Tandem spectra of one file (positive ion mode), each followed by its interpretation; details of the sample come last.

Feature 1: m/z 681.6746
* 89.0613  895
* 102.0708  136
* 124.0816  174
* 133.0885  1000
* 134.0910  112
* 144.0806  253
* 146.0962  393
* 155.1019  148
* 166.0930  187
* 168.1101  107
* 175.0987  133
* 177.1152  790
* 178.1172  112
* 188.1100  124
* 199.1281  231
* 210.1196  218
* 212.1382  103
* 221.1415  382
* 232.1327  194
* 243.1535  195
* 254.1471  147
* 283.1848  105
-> By mass alone: 146.0962 C10H12N+, 144.0806 C10H10N+. No formula scored well. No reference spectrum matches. Eluted at 4.1 min.

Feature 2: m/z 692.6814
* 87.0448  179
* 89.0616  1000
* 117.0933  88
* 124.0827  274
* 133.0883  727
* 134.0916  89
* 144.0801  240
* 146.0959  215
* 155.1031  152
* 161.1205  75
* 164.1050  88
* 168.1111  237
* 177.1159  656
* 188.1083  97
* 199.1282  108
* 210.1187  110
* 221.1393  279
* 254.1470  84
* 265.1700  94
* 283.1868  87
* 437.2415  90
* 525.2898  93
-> By mass alone: 146.0959 C10H12N+, 87.0448 C4H7O2+. No formula scored well. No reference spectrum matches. Eluted at 4.1 min.

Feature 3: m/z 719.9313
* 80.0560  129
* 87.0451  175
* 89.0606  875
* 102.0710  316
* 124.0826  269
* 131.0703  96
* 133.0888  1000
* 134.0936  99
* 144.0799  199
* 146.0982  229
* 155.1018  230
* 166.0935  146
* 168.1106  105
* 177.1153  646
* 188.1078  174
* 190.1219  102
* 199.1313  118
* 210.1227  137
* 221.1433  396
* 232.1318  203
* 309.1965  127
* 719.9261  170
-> By mass alone: 89.0606 C4H9O2+, 87.0451 C4H7O2+. Often a marker: 89.0606 (polyethylene glycol unit); isomers are possible. No formula scored well. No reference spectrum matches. Eluted at 4.2 min.

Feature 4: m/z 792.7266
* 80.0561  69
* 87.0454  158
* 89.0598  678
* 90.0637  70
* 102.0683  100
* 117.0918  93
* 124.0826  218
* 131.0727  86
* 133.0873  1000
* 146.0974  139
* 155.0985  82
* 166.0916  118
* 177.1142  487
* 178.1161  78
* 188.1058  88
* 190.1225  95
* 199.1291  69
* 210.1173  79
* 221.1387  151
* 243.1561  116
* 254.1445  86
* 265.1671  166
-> By mass alone: 146.0974 C10H12N+, 117.0918 C6H13O2+, 89.0598 C4H9O2+. Often a marker: 89.0598 (polyethylene glycol unit); isomers are possible. No formula scored well. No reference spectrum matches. Eluted at 4.2 min.

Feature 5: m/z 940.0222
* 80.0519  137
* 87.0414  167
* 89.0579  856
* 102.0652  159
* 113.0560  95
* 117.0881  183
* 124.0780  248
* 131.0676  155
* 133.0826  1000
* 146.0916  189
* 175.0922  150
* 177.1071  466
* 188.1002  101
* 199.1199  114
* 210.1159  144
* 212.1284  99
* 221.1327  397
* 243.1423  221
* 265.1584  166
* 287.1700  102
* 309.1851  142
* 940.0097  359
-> By mass alone: 146.0916 C5H12N3O2+, 102.0652 C3H8N3O+. No formula scored well. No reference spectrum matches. Eluted at 4.3 min.

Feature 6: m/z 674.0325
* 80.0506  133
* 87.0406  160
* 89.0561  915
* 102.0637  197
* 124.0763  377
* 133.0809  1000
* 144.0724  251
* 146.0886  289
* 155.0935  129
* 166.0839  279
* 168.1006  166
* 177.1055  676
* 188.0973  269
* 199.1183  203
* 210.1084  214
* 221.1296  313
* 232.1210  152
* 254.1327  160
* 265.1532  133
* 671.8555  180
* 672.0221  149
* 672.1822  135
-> By mass alone: 124.0763 C7H10NO+, 80.0506 C5H6N+. No formula scored well. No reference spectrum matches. Eluted at 4.4 min.

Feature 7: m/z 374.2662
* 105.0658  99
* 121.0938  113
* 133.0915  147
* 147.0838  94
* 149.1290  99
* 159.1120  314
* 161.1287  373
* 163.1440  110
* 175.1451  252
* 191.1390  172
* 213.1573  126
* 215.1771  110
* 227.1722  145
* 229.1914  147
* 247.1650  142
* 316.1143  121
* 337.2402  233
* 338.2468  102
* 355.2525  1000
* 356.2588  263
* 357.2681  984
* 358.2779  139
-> Best ion formula, uncertain: C23H36NO3+. A better scan would help confirm this. Eluted at 4.4 min.

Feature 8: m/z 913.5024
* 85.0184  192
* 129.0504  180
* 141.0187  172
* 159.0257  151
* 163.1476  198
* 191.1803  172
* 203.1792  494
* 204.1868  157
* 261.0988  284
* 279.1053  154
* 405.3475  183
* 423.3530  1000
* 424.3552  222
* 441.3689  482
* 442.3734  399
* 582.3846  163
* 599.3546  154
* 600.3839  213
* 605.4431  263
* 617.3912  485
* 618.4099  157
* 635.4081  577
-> By mass alone: 163.1476 C12H19+. No formula scored well. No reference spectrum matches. Eluted at 4.7 min.

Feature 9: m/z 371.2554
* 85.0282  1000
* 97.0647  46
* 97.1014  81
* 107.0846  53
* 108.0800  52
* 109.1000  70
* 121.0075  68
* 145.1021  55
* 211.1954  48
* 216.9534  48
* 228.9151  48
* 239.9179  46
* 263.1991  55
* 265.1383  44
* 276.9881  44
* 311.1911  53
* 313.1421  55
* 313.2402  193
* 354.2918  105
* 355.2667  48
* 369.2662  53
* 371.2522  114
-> Best ion formula, uncertain: C24H35O3+. A better scan would help confirm this. Eluted at 5.7 min.
Fragment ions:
m/z 85.0282 C4H5O2+
m/z 97.0647 C6H9O+
m/z 97.1014 C7H13+
m/z 107.0846 C8H11+
m/z 109.1000 C8H13+
m/z 145.1021 C11H13+
m/z 263.1991 C17H27O2+

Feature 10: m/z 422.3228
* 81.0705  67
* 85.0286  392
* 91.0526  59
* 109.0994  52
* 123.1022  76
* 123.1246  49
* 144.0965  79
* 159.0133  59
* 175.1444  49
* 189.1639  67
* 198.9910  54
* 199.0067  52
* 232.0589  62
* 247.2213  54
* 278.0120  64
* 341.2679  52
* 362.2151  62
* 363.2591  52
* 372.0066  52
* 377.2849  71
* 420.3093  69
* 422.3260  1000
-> By mass alone: 85.0286 C4H5O2+, 81.0705 C6H9+. No formula scored well. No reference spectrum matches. Eluted at 5.7 min.

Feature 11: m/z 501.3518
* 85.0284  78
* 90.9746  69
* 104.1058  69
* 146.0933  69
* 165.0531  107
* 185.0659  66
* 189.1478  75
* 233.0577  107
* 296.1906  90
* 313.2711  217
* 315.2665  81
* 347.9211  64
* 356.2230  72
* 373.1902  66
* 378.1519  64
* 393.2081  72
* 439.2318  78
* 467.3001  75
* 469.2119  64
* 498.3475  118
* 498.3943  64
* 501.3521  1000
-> By mass alone: 104.1058 C5H14NO+, 85.0284 C4H5O2+. Often a marker: 104.1058 (choline); isomers are possible. No formula scored well. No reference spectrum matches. Eluted at 6.5 min.

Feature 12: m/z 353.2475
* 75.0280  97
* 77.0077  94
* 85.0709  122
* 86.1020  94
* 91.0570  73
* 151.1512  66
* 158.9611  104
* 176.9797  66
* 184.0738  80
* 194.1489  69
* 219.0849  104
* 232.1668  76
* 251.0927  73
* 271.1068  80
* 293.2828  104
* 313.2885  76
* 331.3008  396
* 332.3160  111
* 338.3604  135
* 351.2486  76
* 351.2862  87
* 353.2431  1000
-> Ion formula C22H34NaO2+; adduct and structure open. This ion alone may not settle the call. Eluted at 7.4 min.

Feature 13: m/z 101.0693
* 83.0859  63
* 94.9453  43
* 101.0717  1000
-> Best ion formula, uncertain: C4H9N2O+. Eluted at 8.5 min.

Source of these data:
Source: Homo sapiens
Instrument: impact
Study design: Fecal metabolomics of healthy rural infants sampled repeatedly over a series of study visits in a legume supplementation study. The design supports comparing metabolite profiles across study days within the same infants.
This injection: clinical group: healthy; time: day 0; extract: ethanol-water (9:1); method: C18 reverse phase, ESI positive, Maxis Impact HD; material: feces
Project: Malawi Legume Study
Accession: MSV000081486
